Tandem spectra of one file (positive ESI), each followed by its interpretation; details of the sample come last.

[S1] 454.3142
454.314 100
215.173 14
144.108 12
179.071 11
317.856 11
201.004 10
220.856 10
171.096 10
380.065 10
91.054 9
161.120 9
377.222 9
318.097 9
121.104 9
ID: Unknown. RT 4.6 min.

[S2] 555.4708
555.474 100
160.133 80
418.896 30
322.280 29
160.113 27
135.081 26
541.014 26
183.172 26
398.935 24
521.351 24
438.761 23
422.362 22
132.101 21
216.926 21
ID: Low-mass fragments fit 160.113 C11H14N+, 135.081 C9H11O+. RT 5.7 min.

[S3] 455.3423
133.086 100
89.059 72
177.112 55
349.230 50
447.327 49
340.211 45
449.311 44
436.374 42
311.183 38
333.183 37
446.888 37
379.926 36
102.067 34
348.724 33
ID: Low-mass fragments fit 89.059 C4H9O2+. Often a marker: 89.059 (polyethylene glycol unit); isomers are possible. RT 7.4 min.

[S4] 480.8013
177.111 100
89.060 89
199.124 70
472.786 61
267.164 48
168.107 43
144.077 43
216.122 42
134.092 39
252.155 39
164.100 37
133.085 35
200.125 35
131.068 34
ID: Low-mass fragments fit 89.060 C4H9O2+. Often a marker: 89.060 (polyethylene glycol unit); isomers are possible. RT 3.5 min.

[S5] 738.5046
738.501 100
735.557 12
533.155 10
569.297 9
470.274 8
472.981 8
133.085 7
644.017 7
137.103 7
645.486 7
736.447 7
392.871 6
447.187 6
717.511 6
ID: Ion formula probably C39H74NNaO8P+. This spectrum alone may not be enough to confirm it. RT 6.8 min.

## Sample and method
Organism or sample type: Homo sapiens
Mass spectrometer: maXis
Method: C18 positive ESI, maXis Q-TOF
Time: week 8
Treatment: personal products resumed
Clinical group: healthy
Material: skin swab, Armpit
Study: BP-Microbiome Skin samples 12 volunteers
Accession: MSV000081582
